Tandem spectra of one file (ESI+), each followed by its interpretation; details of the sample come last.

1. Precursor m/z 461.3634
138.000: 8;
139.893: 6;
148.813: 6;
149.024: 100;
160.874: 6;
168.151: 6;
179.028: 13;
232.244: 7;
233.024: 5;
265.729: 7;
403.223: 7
Ion C29H49O4+, likely [M+H]+ of C29H48O4; structure open. Retention 80.8 min.
Structure candidates for C29H48O4 [M+H]+, most likely first: 1-O-decyl 2-O-undecyl benzene-1,2-dicarboxylate, CCCCCCCCCCCOC(=O)c1ccccc1C(=O)OCCCCCCCCCC: 0.10; 2-henicosoxycarbonylbenzoic acid, CCCCCCCCCCCCCCCCCCCCCOC(=O)c1ccccc1C(=O)O: 0.10; 1-O-butyl 2-O-heptadecyl benzene-1,2-dicarboxylate, CCCCCCCCCCCCCCCCCOC(=O)c1ccccc1C(=O)OCCCC: 0.04; other: 0.76
Assigned peaks: 149.024: C8H5O3+

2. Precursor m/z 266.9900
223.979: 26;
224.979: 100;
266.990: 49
Reads as inorganic or metal-containing ion. Retention 81.0 min.

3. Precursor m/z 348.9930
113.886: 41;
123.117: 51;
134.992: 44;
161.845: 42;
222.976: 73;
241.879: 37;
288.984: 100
Reads as inorganic or metal-containing ion. Retention 81.3 min.

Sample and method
Species: Homo sapiens
Acquired on: LTQ Orbitrap Velos
Study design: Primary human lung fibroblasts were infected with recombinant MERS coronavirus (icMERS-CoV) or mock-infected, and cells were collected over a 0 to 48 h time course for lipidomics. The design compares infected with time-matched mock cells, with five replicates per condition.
Run details: time: 24 h; method: lipidomics LC-MS/MS, positive mode, HSS T3, LTQ Orbitrap Velos; material: primary lung fibroblasts; treatment: mock infection (no virus)
Dataset: Primary human fibroblasts lipidome response to an icMERS coronavirus
MassIVE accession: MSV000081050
